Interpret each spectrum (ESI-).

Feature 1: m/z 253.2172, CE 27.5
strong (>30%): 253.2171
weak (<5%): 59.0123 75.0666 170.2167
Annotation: Ion C16H29O2-, likely [M-H]- of C16H30O2; structure open.

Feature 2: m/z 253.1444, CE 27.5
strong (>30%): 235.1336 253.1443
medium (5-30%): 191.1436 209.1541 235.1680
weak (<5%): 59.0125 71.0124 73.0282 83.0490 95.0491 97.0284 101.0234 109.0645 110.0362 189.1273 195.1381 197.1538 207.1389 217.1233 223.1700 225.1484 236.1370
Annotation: Best ion formula, uncertain: C14H21O4-. This spectrum alone may not be enough to confirm it.

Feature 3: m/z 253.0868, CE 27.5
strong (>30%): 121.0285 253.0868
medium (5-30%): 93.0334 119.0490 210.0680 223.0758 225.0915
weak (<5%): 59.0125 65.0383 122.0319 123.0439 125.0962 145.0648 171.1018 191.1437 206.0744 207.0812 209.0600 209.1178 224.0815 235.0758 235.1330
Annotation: Ion C16H13O3-, likely [M-H]- of C16H14O3; structure open.

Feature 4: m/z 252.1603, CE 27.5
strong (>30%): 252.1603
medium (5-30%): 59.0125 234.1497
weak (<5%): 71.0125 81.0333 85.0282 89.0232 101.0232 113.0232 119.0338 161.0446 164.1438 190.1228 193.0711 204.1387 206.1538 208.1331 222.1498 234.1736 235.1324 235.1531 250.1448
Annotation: Composition C14H22NO3-; not identified further.

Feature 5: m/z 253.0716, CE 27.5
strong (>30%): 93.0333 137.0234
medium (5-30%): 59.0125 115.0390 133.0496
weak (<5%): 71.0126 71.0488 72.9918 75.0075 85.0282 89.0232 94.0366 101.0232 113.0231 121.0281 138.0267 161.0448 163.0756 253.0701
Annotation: Best ion formula, uncertain: C12H13O6-.

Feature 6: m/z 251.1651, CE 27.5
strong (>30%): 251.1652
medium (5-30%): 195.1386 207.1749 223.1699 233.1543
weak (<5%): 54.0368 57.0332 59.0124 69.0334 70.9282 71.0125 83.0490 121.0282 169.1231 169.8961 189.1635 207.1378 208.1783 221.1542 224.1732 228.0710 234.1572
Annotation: Best ion formula, uncertain: C15H23O3-. This spectrum alone may not be enough to confirm it.

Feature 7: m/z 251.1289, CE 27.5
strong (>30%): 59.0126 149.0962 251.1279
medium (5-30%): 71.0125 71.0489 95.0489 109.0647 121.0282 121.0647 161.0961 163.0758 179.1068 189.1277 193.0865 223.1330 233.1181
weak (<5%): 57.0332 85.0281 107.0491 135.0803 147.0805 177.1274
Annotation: Composition C14H19O4-; not identified further.

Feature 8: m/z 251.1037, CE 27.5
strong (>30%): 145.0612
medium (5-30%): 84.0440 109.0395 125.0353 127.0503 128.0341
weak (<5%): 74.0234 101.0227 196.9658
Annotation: Composition C12H15N2O4-; not identified further.

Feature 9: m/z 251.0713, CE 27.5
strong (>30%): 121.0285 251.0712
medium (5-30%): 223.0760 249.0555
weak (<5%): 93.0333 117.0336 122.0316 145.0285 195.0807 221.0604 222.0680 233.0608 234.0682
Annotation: Ion C16H11O3-, likely [M-H]- of C16H12O3; structure open.

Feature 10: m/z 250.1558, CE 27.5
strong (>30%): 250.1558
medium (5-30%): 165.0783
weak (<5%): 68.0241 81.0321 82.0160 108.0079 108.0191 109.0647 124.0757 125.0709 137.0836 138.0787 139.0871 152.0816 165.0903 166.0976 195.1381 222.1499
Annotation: Unknown.

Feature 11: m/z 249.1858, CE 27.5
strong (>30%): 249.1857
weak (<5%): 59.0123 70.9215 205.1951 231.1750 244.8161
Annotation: Composition C16H25O2-; not identified further.

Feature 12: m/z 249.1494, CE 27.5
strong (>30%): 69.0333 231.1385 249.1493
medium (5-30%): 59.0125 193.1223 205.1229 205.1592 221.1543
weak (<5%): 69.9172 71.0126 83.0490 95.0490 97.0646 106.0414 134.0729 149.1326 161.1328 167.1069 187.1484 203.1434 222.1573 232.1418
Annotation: Best ion formula, uncertain: C15H21O3-. This spectrum alone may not be enough to confirm it.

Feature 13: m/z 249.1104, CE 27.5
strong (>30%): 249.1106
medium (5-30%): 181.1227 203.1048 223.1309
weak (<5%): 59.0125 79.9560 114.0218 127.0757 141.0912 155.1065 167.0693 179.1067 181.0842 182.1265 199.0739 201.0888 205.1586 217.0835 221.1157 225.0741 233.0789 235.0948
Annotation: Mass differences fit CO to 221.1157, CH2O2 to 203.1048.

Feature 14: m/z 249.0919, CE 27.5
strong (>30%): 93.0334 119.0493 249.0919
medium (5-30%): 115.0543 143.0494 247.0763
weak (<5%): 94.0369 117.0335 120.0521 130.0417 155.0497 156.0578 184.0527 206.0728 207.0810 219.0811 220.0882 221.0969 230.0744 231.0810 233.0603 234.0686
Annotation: Ion C17H13O2-, likely [M-H]- of C17H14O2; structure open.

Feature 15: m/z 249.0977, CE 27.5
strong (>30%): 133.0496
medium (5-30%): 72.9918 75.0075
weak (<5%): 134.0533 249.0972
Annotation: Best ion formula, uncertain: C10H17O7-.

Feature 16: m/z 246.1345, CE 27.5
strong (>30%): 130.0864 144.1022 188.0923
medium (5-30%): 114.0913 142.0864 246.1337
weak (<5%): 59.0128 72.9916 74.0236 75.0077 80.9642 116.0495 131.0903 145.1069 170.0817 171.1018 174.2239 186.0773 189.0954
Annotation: Ion C11H20NO5-, likely [M-H]- of C11H21NO5; structure open.

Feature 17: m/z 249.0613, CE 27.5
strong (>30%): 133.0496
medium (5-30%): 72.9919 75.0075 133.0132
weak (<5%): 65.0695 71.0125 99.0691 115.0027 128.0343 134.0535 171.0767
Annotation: Best ion formula, uncertain: C9H13O8-.

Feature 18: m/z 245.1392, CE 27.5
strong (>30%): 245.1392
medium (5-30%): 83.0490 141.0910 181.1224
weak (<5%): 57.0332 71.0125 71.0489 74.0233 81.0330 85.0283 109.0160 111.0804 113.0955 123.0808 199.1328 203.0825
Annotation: Best ion formula, uncertain: C12H21O5-.

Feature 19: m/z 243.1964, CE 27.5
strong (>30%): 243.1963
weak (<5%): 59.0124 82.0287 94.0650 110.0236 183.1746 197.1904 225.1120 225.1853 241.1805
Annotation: Composition C14H27O3-; not identified further.

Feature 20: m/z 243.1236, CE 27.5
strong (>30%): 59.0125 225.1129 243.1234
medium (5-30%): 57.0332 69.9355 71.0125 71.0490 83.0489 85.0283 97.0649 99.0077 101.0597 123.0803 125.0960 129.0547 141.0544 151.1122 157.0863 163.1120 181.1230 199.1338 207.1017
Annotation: Composition C12H19O5-; not identified further.

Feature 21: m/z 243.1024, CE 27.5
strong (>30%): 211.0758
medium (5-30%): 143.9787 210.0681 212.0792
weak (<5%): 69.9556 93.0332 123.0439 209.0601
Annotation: Ion C15H15O3-, likely [M-H]- of C15H16O3; structure open.

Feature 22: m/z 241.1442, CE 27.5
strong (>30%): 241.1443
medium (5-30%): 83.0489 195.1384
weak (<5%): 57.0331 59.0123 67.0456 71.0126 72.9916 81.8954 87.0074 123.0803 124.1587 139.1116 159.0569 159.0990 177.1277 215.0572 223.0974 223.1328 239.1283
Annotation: Composition C13H21O4-; not identified further.

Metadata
Species named by the depositors: Cucurbita moschata
Mass spectrometer: Q Exactive
Project: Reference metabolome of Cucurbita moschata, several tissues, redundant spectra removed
